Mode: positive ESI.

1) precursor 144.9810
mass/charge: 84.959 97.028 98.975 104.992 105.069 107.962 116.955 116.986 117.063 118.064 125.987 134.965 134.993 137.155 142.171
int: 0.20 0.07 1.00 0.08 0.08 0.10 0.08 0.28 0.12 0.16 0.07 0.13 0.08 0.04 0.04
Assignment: Reads as inorganic or metal-containing ion. It comes off at 2.7 min.

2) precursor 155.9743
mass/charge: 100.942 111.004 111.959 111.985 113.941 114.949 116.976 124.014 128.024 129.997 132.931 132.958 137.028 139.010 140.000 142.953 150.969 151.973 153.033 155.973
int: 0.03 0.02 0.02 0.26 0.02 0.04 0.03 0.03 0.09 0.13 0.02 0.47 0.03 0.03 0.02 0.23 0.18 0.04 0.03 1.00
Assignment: Reads as inorganic or metal-containing ion. It comes off at 2.9 min.

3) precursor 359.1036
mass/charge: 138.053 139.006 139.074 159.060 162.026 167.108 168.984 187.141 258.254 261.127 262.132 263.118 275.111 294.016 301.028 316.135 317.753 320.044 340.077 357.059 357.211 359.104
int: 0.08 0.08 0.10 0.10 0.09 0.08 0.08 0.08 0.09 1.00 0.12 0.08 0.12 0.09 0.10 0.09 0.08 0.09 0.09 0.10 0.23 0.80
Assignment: Ion C11H24N2O7PS+, likely [M+H]+ of C11H23N2O7PS; structure open. It comes off at 3.0 min.
Candidates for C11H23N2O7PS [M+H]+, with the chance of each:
Phosphopantetheine, CC(C)(COP(=O)(O)O)C(O)C(=O)NCCC(=O)NCCS 0.47
4'-Phosphopantetheine, CC(C)(COO[PH](=O)O)C(O)C(=O)NCCC(=O)NCCS 0.03
not listed 0.50
Annotated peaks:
139.074: C8H11O2+
261.127: C11H21N2O3S+ (loss of H3PO4)
359.104: C11H24N2O7PS+ (precursor)

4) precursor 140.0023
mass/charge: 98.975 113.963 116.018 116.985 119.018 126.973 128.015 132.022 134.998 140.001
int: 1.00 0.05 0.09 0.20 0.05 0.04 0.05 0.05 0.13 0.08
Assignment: Reads as inorganic or metal-containing ion. It comes off at 2.9 min.

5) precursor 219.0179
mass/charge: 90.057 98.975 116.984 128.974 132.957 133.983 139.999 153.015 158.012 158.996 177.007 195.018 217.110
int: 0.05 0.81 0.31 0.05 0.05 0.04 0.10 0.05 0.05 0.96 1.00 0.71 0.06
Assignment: Reads as metal adduct ion. It comes off at 2.6 min.

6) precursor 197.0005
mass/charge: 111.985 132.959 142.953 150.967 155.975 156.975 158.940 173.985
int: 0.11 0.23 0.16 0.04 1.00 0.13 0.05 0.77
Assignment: Reads as inorganic or metal-containing ion. It comes off at 2.8 min.

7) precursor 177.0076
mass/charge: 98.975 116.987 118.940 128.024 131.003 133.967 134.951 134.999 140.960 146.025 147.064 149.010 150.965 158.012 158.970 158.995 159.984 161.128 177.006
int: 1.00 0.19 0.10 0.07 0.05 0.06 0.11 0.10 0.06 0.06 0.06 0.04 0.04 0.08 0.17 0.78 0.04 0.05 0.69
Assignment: Reads as inorganic or metal-containing ion. It comes off at 2.4 min.

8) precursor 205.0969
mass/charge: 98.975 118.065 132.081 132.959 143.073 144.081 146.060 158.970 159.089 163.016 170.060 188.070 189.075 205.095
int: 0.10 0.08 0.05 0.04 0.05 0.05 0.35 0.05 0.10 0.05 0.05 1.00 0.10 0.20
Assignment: [M+H]+ of C11H12N2O2, probably Tryptophan, NC(Cc1c[nH]c2ccccc12)C(=O)O. Likely class: Indoles and derivatives. A better scan would help confirm this. It comes off at 2.5 min.
Candidates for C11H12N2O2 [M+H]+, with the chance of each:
Tryptophan, NC(Cc1c[nH]c2ccccc12)C(=O)O 0.77
not listed 0.23
Annotated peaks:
118.065: C8H8N+ (loss of C3H5NO2)
132.081: C9H10N+ (loss of C2H3NO2)
144.081: C10H10N+ (loss of CH3NO2)
146.060: C9H8NO+ (loss of C2H5NO)
170.060: C11H8NO+ (loss of H2O + NH3)
188.070: C11H10NO2+ (loss of NH3)
205.095: C11H13N2O2+ (precursor)

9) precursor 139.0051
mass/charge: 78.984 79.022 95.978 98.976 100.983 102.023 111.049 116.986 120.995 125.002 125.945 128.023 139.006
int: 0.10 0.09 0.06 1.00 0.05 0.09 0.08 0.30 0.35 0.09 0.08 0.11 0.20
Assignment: Neutral losses: H2O to 120.995, C2H4O2 to 78.984. No formula scored well. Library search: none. It comes off at 2.6 min.

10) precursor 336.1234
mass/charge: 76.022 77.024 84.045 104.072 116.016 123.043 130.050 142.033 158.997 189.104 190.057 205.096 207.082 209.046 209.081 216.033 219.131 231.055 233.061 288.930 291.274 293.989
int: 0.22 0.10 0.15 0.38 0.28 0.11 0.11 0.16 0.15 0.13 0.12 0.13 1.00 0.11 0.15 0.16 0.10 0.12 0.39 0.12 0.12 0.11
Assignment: Neutral losses: C5H7NO3 to 207.082. No formula scored well. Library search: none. It comes off at 2.7 min.

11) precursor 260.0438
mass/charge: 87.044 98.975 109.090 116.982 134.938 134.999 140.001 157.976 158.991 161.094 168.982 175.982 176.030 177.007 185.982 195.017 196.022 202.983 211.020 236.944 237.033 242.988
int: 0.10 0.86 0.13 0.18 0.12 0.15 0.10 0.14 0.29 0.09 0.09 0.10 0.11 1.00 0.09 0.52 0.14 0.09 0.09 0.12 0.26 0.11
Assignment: Probably not a sample metabolite as such: calcium adduct ion, CaC8H14NO6+. A better scan would help confirm this. It comes off at 2.6 min.

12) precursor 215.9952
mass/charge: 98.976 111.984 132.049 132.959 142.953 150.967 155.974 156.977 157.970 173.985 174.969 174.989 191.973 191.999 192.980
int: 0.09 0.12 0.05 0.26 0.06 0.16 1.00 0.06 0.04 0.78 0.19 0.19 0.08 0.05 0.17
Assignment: Reads as inorganic or metal-containing ion. It comes off at 2.8 min.

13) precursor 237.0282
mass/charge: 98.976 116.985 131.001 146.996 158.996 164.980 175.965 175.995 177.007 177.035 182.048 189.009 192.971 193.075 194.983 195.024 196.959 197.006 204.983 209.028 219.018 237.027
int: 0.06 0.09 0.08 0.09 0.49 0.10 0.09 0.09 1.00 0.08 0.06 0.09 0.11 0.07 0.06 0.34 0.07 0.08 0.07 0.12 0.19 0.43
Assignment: Reads as metal adduct ion. A better scan would help confirm this. It comes off at 2.5 min.

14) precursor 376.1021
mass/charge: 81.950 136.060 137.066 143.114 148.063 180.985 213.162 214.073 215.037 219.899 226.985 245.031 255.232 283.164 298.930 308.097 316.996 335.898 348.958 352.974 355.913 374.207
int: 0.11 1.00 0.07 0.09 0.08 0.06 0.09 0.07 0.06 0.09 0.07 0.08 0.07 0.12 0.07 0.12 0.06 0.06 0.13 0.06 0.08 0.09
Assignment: Ion C12H19N5O7P+, likely [M+H]+ of C12H18N5O7P; structure open. Likely class: Purine nucleotides. A better scan would help confirm this. It comes off at 3.0 min.
Candidates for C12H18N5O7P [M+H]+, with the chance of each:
CCOP(=O)(O)OCC1OC(n2cnc3c(N)ncnc32)C(O)C1O 0.21
not listed 0.79
Annotated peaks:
226.985: C7H4N2O5P+

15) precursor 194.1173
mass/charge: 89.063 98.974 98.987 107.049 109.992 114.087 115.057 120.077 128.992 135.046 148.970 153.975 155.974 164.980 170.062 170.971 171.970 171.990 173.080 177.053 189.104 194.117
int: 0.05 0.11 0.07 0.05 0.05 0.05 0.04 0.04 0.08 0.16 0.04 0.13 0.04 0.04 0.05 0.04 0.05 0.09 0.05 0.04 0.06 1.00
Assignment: Best ion formula, uncertain: C11H16NO2+. It comes off at 3.0 min.

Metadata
Source: Mus musculus
Instrument: maXis
Health: autism spectrum disorder model
Dataset: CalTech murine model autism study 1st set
